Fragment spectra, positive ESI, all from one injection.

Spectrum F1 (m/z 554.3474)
536.336 24 C26H51NO8P+
518.325 16 C26H49NO7P+
184.074 100 C5H15NO4P+
125.000 10 C2H6O4P+
104.108 62 C5H14NO+
102.128 11 C6H16N+
102.092 7 C5H12NO+
86.097 23 C5H12N+
60.082 7 C3H10N+
59.061 18
Interpretation: A weak lead: PC 18:0;O, C26H52NO9P, [M+H]+. (p = 0.53). Eluted at 1.8 min.

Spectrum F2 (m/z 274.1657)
274.166 42 precursor
257.138 45 C13H21O5+
239.128 97 C13H19O4+
221.117 43 C13H17O3+
193.123 71 C12H17O2+
159.081 100 C11H11O+
113.060 99 C6H9O2+
111.081 45 C7H11O+
111.045 44 C6H7O2+
101.060 50 C5H9O2+
Interpretation: Ion formula probably C13H24NO5+. (p = 0.78). Eluted at 1.8 min.

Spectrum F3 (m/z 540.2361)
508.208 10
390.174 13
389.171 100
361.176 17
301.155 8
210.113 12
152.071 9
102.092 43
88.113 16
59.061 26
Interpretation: Fragments with one fitting formula: 88.113 C5H14N+, 59.061 C2H7N2+. No formula scored well. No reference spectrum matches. Eluted at 1.8 min.

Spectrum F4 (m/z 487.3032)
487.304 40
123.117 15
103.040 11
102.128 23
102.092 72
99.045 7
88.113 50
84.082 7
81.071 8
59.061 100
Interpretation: Fragments with one fitting formula: 123.117 C9H15+, 103.040 C4H7O3+, 102.128 C6H16N+, 88.113 C5H14N+, 84.082 C5H10N+, 81.071 C6H9+, 59.061 C2H7N2+. No formula scored well. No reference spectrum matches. Eluted at 1.8 min.

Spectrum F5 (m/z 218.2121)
218.212 100 precursor
200.201 8 C12H26NO+
159.055 6
106.087 8 C4H12NO2+
102.092 4 C5H12NO+
88.076 12 C4H10NO+
75.045 8 C3H7O2+
71.086 2 C5H11+
70.066 6 C4H8N+
57.071 2 C4H9+
Interpretation: C12H28NO2+; most likely C12H27NO2 as [M+H]+. No structure assigned. Class: Organonitrogen compounds. (p = 0.90). Eluted at 1.8 min.
Possible structures for C12H27NO2 [M+H]+ (probability): 2-[2-hydroxyethyl(octyl)amino]ethanol, CCCCCCCCN(CCO)CCO 44% | something else 56%

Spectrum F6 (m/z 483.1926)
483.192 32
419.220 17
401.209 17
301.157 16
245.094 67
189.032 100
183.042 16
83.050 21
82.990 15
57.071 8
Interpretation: Likely metal adduct ion. (p = 0.58). Eluted at 1.8 min.

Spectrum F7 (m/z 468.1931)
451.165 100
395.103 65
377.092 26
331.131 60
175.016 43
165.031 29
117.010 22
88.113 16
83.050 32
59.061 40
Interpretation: Fragments with one fitting formula: 88.113 C5H14N+, 59.061 C2H7N2+. Ranked ion formulas (unconfirmed): C21H31N3O7P+, score 0.08. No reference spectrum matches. Eluted at 1.8 min.

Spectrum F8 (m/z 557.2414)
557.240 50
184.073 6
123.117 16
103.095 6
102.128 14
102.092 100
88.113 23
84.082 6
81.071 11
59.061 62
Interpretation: Fragments with one fitting formula: 102.128 C6H16N+, 88.113 C5H14N+, 84.082 C5H10N+, 81.071 C6H9+, 59.061 C2H7N2+. No formula scored well. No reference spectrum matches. Eluted at 1.8 min.

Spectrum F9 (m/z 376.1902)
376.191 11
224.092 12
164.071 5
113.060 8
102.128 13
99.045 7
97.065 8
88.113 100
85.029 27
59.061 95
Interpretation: Fragments with one fitting formula: 102.128 C6H16N+, 88.113 C5H14N+, 85.029 C4H5O2+, 59.061 C2H7N2+. No formula scored well. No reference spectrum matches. Eluted at 1.8 min.

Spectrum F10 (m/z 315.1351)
315.135 13 precursor
297.124 14 C17H17N2O3+
287.139 19 C16H19N2O3+
269.129 16 C16H17N2O2+
255.113 38 C15H15N2O2+
227.118 39 C14H15N2O+
135.081 11 C9H11O+
102.092 28 C5H12NO+
85.029 74 C4H5O2+
59.061 100 C2H7N2+
Interpretation: C17H19N2O4+; most likely C17H18N2O4 as [M+H]+. No structure assigned. (p = 0.80). Eluted at 1.8 min.

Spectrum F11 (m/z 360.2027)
360.203 69 precursor
202.108 14 C9H16NO4+
160.097 100 C7H14NO3+
123.117 38 C9H15+
103.040 26 C4H7O3+
102.128 14
88.113 56
84.082 19
81.071 21 C6H9+
59.061 87
Interpretation: Ion formula probably C17H30NO7+. This spectrum alone may not be enough to confirm it. (p = 0.68). Eluted at 1.8 min.

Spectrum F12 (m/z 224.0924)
224.092 52 precursor
197.064 7
196.061 100 C9H10NO4+
178.050 7 C9H8NO3+
165.055 12 C9H9O3+
129.055 8 C6H9O3+
102.128 66
93.071 12 C7H9+
88.113 14
69.034 12 C4H5O+
Interpretation: Ion formula probably C11H14NO4+. (p = 0.76). Eluted at 1.8 min.

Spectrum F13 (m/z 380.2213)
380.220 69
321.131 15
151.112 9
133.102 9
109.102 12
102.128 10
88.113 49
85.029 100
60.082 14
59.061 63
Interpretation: Fragments with one fitting formula: 109.102 C8H13+, 102.128 C6H16N+, 88.113 C5H14N+, 85.029 C4H5O2+, 60.082 C3H10N+, 59.061 C2H7N2+. No formula scored well. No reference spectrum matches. Eluted at 1.8 min.

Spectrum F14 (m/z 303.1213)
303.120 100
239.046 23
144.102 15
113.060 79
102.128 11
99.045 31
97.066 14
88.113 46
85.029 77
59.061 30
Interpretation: Fragments with one fitting formula: 102.128 C6H16N+, 88.113 C5H14N+, 85.029 C4H5O2+, 59.061 C2H7N2+. No formula scored well. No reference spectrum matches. Eluted at 1.8 min.

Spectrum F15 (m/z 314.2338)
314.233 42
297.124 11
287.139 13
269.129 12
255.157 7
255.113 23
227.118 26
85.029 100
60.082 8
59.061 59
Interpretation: Ion formula C17H32NO4+; adduct and structure open. Much of the strong signal is not assigned to this ion. Eluted at 1.9 min.

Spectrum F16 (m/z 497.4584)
147.065 24 C6H11O4+
129.055 38 C6H9O3+
111.045 34 C6H7O2+
102.128 18
101.060 38 C5H9O2+
88.113 44
85.102 52 C6H13+
71.086 73 C5H11+
59.061 100
57.071 58 C4H9+
Interpretation: Ion formula C31H61O4+; adduct and structure open. Class: Fatty Acyls. (p = 0.98). Eluted at 1.9 min.

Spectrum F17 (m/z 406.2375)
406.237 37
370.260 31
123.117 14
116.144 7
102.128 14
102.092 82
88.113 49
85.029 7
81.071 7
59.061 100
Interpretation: Fragments with one fitting formula: 116.144 C7H18N+, 102.128 C6H16N+, 88.113 C5H14N+, 85.029 C4H5O2+, 81.071 C6H9+, 59.061 C2H7N2+. No formula scored well. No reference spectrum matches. Eluted at 1.9 min.

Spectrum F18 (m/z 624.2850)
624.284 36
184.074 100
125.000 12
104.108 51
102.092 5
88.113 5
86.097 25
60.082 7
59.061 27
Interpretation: Fragments with one fitting formula: 104.108 C5H14NO+, 86.097 C5H12N+, 60.082 C3H10N+, 59.061 C2H7N2+. No formula scored well. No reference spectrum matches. Eluted at 1.9 min.

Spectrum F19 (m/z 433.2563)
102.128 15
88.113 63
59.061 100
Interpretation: Fragments with one fitting formula: 102.128 C6H16N+, 88.113 C5H14N+, 59.061 C2H7N2+. Ranked ion formulas (unconfirmed): C20H37N2O8+, score 0.09. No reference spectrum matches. Eluted at 1.9 min.

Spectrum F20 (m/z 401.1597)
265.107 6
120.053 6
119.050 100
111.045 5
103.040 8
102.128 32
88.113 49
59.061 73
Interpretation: C22H25O7+; most likely C22H24O7 as [M+H]+. No structure assigned. Much of the strong signal is not assigned to this ion. Eluted at 1.9 min.

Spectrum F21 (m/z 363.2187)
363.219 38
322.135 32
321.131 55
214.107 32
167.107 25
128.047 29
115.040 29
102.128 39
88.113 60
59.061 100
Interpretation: Ion formula probably C21H31O5+. Much of the strong signal is not assigned to this ion. Eluted at 1.9 min.

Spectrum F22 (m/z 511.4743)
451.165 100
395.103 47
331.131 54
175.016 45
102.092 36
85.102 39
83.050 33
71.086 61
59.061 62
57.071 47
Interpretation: Ion formula probably C32H63O4+. Much of the strong signal is not assigned to this ion. Eluted at 1.9 min.

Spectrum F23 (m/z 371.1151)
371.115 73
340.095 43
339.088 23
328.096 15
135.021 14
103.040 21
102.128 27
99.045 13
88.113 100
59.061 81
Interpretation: Fragments with one fitting formula: 103.040 C4H7O3+, 102.128 C6H16N+, 88.113 C5H14N+, 59.061 C2H7N2+. No formula scored well. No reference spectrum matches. Eluted at 1.9 min.

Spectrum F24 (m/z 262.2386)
262.238 100 precursor
230.045 7
200.201 51 C12H26NO+
186.055 7
171.055 4
132.139 40 C7H18NO+
102.092 12 C5H12NO+
88.076 18 C4H10NO+
86.097 7 C5H12N+
70.066 7 C4H8N+
Interpretation: Tentatively 2-[2-(2-hydroxyethoxy)ethyl-octylamino]ethanol, CCCCCCCCN(CCO)CCOCCO (C14H31NO3, [M+H]+). (p = 0.51). Eluted at 1.9 min.
Possible structures for C14H31NO3 [M+H]+ (probability): 2-[2-(2-hydroxyethoxy)ethyl-octylamino]ethanol, CCCCCCCCN(CCO)CCOCCO 51% | something else 49%

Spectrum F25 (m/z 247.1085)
216.085 9
215.082 100 C12H11N2O2+
188.071 14 C11H10NO2+
183.056 14 C11H7N2O+
156.069 6
155.061 16 C10H7N2+
144.081 16 C10H10N+
140.050 5 C10H6N+
130.066 20 C9H8N+
84.960 21
Interpretation: C13H15N2O3+; most likely C13H14N2O3 as [M+H]+. No structure assigned. (p = 0.74). Eluted at 1.9 min.

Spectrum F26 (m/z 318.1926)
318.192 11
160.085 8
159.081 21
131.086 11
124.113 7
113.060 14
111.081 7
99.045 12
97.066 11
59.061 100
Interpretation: Ion formula probably C15H28NO6+. A better scan would help confirm this. Much of the strong signal is not assigned to this ion. Eluted at 1.9 min.

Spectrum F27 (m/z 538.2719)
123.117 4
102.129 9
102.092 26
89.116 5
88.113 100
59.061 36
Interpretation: Fragments with one fitting formula: 102.129 C6H16N+, 88.113 C5H14N+, 59.061 C2H7N2+. No formula scored well. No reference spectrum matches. Eluted at 1.9 min.

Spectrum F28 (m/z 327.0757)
296.052 20
295.049 80 C13H12ClN2O4+
249.043 73 C12H10ClN2O2+
248.092 21 C13H14NO4+
194.037 68 C10H9ClNO+
160.076 26 C10H10NO+
103.040 19 C4H7O3+
88.113 100
75.045 77 C3H7O2+
59.061 87 C2H7N2+
Interpretation: C14H16ClN2O5+; most likely C14H15ClN2O5 as [M+H]+. No structure assigned. A better scan would help confirm this. (p = 0.85). Eluted at 1.9 min.

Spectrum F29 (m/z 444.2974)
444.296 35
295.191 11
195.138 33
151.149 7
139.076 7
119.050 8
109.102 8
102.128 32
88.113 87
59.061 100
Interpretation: Fragments with one fitting formula: 109.102 C8H13+, 102.128 C6H16N+, 88.113 C5H14N+, 59.061 C2H7N2+. No formula scored well. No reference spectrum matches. Eluted at 1.9 min.

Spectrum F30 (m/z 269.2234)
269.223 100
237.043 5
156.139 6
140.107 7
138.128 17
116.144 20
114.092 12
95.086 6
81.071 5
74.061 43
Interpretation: Fragments with one fitting formula: 116.144 C7H18N+, 95.086 C7H11+, 81.071 C6H9+, 74.061 C3H8NO+. Ranked ion formulas (unconfirmed): C15H29N2O2+, score 0.21. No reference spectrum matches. Eluted at 1.9 min.

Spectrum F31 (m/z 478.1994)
478.199 36 precursor
460.187 13 C26H26N3O5+
450.201 12 C25H28N3O5+
297.124 16 C17H17N2O3+
103.132 6
102.128 52 C6H16N+
88.113 96 C5H14N+
59.061 100 C2H7N2+
Interpretation: Ion formula probably C26H28N3O6+. A better scan would help confirm this. (p = 0.65). Eluted at 1.9 min.

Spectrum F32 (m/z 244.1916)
226.180 100 C13H24NO2+
180.175 25 C12H22N+
163.148 18 C12H19+
162.008 25
143.997 17
119.019 21
95.086 16 C7H11+
84.960 42
83.086 19 C6H11+
81.071 19 C6H9+
Interpretation: C13H26NO3+; most likely C13H25NO3 as [M+H]+. No structure assigned. (p = 0.82). Eluted at 1.9 min.
Possible structures for C13H25NO3 [M+H]+ (probability): N-Undecanoylglycine, CCCCCCCCCCC(=O)NCC(=O)O 45% | something else 55%

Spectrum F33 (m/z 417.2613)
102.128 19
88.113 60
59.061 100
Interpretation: Fragments with one fitting formula: 102.128 C6H16N+, 88.113 C5H14N+, 59.061 C2H7N2+. Ranked ion formulas (unconfirmed): C20H37N2O7+, score 0.09. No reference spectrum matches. Eluted at 1.9 min.

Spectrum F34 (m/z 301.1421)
301.141 57 precursor
287.067 83
269.056 44
241.060 16
227.045 100
181.040 17
99.045 24 C5H7O2+
88.113 13 C5H14N+
85.029 24 C4H5O2+
59.061 37 C2H7N2+
Interpretation: Ion formula probably C13H21N2O6+. This spectrum alone may not be enough to confirm it. (p = 0.54). Eluted at 1.9 min.

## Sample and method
Species: Homo sapiens
Instrument: Q-Exactive
Preparation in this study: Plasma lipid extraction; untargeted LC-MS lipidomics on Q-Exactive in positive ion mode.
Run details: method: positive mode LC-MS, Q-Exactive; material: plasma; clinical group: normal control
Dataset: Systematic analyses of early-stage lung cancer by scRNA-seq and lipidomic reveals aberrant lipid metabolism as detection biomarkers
